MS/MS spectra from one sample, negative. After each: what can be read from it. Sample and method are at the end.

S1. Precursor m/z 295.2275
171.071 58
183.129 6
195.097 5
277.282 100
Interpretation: Ion formula probably C18H31O3-. Some main peaks are unassigned, so the spectrum may be mixed. Retention time: 87.7 min. Collision energy 35.

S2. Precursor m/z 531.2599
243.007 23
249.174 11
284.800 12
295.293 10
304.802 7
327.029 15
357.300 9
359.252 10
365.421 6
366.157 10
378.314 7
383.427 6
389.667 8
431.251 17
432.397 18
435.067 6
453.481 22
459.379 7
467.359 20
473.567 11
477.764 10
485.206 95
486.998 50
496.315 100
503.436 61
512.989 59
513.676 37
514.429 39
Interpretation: Ion formula probably C29H39O9-. A better scan would help confirm this. Some main peaks are unassigned, so the spectrum may be mixed. Retention time: 87.2 min. Collision energy 35.

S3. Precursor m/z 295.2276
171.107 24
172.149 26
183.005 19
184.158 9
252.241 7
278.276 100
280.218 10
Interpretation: Ion formula probably C18H31O3-. Some main peaks are unassigned, so the spectrum may be mixed. Retention time: 88.0 min. Collision energy 35.

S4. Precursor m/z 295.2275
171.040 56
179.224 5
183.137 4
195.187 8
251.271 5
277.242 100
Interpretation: Ion formula probably C18H31O3-. Some main peaks are unassigned, so the spectrum may be mixed. Retention time: 87.6 min. Collision energy 35.

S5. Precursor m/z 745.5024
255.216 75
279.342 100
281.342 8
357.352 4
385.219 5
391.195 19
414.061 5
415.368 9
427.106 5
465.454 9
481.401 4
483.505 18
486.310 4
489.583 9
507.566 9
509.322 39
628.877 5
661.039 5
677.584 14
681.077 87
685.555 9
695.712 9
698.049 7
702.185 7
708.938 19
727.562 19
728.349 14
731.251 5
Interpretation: Ion formula probably C40H74O10P-. Some main peaks are unassigned, so the spectrum may be mixed. Retention time: 87.1 min. Collision energy 35.

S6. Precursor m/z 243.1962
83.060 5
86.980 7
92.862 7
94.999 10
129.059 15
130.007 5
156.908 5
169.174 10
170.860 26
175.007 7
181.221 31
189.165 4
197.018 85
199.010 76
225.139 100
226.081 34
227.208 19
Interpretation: Ion formula probably C14H27O3-. Some main peaks are unassigned, so the spectrum may be mixed. Retention time: 87.5 min. Collision energy 35.

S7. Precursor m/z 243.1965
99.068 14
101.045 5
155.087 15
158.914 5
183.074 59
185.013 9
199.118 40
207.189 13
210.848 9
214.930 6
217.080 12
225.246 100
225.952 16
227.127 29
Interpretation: Ion formula probably C14H27O3-. Some main peaks are unassigned, so the spectrum may be mixed. Retention time: 87.5 min. Collision energy 35.

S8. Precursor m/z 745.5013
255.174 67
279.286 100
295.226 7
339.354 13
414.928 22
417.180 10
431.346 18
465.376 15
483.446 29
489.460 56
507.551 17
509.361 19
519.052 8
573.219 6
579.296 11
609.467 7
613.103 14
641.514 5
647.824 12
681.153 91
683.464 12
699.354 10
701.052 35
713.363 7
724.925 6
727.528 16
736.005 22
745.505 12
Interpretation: Ion formula probably C40H74O10P-. Some main peaks are unassigned, so the spectrum may be mixed. Retention time: 87.4 min. Collision energy 35.

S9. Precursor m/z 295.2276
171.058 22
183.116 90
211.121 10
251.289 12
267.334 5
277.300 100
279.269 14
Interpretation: Ion formula probably C18H31O3-. Some main peaks are unassigned, so the spectrum may be mixed. Retention time: 87.1 min. Collision energy 35.

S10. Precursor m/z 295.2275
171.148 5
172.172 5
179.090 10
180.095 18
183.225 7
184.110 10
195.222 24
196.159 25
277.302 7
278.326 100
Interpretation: Ion formula probably C18H31O3-. Some main peaks are unassigned, so the spectrum may be mixed. Retention time: 87.4 min. Collision energy 35.

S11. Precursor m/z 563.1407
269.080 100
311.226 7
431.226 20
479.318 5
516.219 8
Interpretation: Tentative formulas, best first: C18H33N2O14P2- (44% of fragment height). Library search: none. The spectrum may be mixed. Retention time: 87.0 min. Collision energy 35.

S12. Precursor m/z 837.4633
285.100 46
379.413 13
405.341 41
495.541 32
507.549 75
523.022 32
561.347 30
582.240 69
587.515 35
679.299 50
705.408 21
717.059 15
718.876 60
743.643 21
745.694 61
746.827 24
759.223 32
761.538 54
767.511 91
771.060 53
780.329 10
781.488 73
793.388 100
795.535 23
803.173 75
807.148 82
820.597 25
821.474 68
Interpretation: Ion formula probably C44H69O15-. Some main peaks are unassigned, so the spectrum may be mixed. Retention time: 87.8 min. Collision energy 35.

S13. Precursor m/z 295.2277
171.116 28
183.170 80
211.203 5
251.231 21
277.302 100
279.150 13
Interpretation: Ion formula probably C18H31O3-. Some main peaks are unassigned, so the spectrum may be mixed. Retention time: 87.0 min. Collision energy 35.

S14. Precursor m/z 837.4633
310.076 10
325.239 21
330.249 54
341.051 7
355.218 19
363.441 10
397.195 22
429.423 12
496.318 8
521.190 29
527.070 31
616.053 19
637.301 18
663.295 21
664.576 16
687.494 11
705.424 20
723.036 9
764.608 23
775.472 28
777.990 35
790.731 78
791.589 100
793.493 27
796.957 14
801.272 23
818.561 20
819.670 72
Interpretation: Ion formula probably C44H69O15-. Some main peaks are unassigned, so the spectrum may be mixed. Retention time: 87.9 min. Collision energy 35.

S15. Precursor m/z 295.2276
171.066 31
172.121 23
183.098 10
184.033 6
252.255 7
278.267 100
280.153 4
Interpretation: Ion formula probably C18H31O3-. A better scan would help confirm this. Some main peaks are unassigned, so the spectrum may be mixed. Retention time: 87.9 min. Collision energy 35.

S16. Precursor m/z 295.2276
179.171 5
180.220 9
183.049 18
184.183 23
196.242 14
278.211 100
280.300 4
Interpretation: Ion formula probably C18H31O3-. Some main peaks are unassigned, so the spectrum may be mixed. Retention time: 87.3 min. Collision energy 35.

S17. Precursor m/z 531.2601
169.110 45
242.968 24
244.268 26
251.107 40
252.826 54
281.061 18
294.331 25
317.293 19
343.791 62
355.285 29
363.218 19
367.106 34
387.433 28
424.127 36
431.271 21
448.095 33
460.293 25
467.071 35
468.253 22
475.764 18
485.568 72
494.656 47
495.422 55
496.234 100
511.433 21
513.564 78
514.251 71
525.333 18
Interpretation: Ion formula probably C29H39O9-. Some main peaks are unassigned, so the spectrum may be mixed. Retention time: 87.2 min. Collision energy 35.

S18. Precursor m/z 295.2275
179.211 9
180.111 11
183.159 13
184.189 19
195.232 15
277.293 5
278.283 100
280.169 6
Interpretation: Ion formula probably C18H31O3-. Some main peaks are unassigned, so the spectrum may be mixed. Retention time: 87.3 min. Collision energy 35.

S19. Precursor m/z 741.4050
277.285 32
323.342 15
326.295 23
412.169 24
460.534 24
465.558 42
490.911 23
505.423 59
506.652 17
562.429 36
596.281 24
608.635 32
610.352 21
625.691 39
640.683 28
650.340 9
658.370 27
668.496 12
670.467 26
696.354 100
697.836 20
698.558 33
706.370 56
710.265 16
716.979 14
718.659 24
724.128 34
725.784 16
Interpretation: Losses from the precursor: H2O + NH3 to 706.370. No formula scored well. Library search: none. Retention time: 87.4 min. Collision energy 35.

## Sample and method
Listed for the study as a whole: Petroselinum crispum, blank sample
Instrument: LTQ-FT (Thermo Fisher Scientific)
Run details: cultivar: Paramount; organism: Petroselinum crispum; treatment: cultivation shelf grown, 15N labeled; tissue: shoot
Project: LC-MS analysis of parsley
